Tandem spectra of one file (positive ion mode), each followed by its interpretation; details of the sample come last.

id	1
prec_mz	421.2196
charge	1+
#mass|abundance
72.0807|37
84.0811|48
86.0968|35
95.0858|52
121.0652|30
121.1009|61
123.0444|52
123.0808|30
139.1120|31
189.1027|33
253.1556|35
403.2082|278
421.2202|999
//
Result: Mass differences fit H2O to 403.2082. Fragments with one fitting formula: 139.1120 C9H15O+, 123.0808 C8H11O+, 123.0444 C7H7O2+, 121.1009 C9H13+, 121.0652 C8H9O+, 95.0858 C7H11+, 86.0968 C5H12N+, 84.0811 C5H10N+, 72.0807 C4H10N+. Possible markers: 84.0811 (lysine or pipecolate immonium). Elutes at 227 s.

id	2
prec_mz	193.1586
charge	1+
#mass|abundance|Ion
58.0657|338|
67.0545|75|C5H7+
79.0542|167|C6H7+
81.0698|143|C6H9+
91.0541|155|C7H7+
93.0695|74|C7H9+
95.0491|145|C6H7O+ (loss of C7H14)
95.0855|70|C7H11+ (loss of C6H10O)
105.0698|338|C8H9+ (loss of C5H12O)
107.0488|66|C7H7O+ (loss of C6H14)
119.0853|235|C9H11+ (loss of C4H10O)
131.0856|65|C10H11+ (loss of C3H10O)
133.0646|164|
133.1010|445|C10H13+ (loss of C3H8O)
135.0439|999|
135.0800|74|C9H11O+ (loss of C4H10)
147.0799|235|
147.1166|459|C11H15+ (loss of C2H6O)
165.1272|59|C11H17O+ (loss of C2H4)
175.1118|184|
175.1481|183|C13H19+ (loss of H2O)
193.1581|786|precursor
//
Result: The ion is C13H21O+. (p = 0.99). Elutes at 227 s.

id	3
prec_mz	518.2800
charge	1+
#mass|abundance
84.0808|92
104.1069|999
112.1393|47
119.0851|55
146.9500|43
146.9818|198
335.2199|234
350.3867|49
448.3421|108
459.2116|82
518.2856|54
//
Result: Fragments with one fitting formula: 119.0851 C9H11+, 104.1069 C5H14NO+, 84.0808 C5H10N+. Possible markers: 104.1069 (choline). Elutes at 227 s.

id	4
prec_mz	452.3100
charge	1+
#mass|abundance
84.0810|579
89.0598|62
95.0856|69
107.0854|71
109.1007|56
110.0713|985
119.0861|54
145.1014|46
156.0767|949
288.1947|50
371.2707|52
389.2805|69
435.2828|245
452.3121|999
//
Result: Mass differences fit NH3 to 435.2828. Tentative formulas, best first: C24H42N3O5+ 0.72; C22H43N3NaO5+ 0.21. Top candidate: [M+H]+ of C24H41N3O5. If C24H42N3O5+: main product ions: 389.2805 C23H37N2O3+, 288.1947 C18H26NO2+, 156.0767 C6H10N3O2+, 145.1014 C11H13+, 119.0861 C9H11+, 110.0713 C5H8N3+, 109.1007 C8H13+, 107.0854 C8H11+, 95.0856 C7H11+, 84.0810 C5H10N+. Elutes at 230 s.

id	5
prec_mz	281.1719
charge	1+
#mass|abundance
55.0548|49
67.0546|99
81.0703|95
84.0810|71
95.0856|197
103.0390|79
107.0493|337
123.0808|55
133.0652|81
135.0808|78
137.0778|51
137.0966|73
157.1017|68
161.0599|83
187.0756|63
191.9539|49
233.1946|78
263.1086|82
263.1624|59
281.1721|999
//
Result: Mass differences fit H2O to 263.1624. Fragments with one fitting formula: 103.0390 C4H7O3+, 95.0856 C7H11+, 84.0810 C5H10N+, 81.0703 C6H9+, 67.0546 C5H7+, 55.0548 C4H7+. Possible markers: 84.0810 (lysine or pipecolate immonium). Elutes at 230 s.

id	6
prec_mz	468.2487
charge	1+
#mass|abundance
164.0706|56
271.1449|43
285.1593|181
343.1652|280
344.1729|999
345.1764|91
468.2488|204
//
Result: Tentative formulas, best first: C26H34N3O5+ 0.82. Top candidate: [M+H]+ of C26H33N3O5. If C26H34N3O5+: fragments: 343.1652 C19H23N2O4+, 285.1593 C17H21N2O2+, 271.1449 C16H19N2O2+, 164.0706 C9H10NO2+. Elutes at 231 s.

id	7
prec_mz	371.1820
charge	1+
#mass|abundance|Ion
81.0701|108|C6H9+
93.0700|112|C7H9+
95.0853|101|C7H11+
107.0855|94|C8H11+
109.1013|111|C8H13+
119.0857|85|C9H11+
121.1010|114|C9H13+
131.0856|85|C10H11+
135.1170|115|C10H15+
145.1012|123|C11H13+
147.1168|148|C11H15+
156.1385|95|
157.1015|105|C12H13+
159.1166|233|C12H15+
161.1318|93|C12H17+
173.1318|138|C13H17+
174.1489|398|
177.1288|94|
252.1870|84|C19H24+•
335.2358|119|
353.2473|831|
371.1836|999|precursor
//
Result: Ion formula probably C20H28NaO5+. (p = 0.69). Elutes at 231 s.

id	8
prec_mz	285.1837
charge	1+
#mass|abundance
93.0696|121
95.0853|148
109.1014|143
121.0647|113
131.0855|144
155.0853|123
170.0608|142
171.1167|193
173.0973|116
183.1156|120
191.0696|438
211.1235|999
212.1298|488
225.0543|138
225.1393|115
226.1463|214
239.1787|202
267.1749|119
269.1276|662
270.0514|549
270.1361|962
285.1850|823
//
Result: The ion is C19H25O2+. A better scan would help confirm this. Elutes at 231 s.

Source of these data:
Source: Mus musculus
Acquired on: Q Exactive
Study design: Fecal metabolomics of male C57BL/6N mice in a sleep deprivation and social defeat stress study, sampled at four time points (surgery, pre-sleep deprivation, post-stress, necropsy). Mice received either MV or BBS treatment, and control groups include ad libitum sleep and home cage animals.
Sleep: ad libitum
Extract: methanol-water (1:1)
Material: stool
Strain: C57BL/6N
Time: surgery
Treatment: MV
Latitude and longitude as deposited: 42.06 N, 87.67 W
Method: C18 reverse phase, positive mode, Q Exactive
Project: ONR Primary - Stool
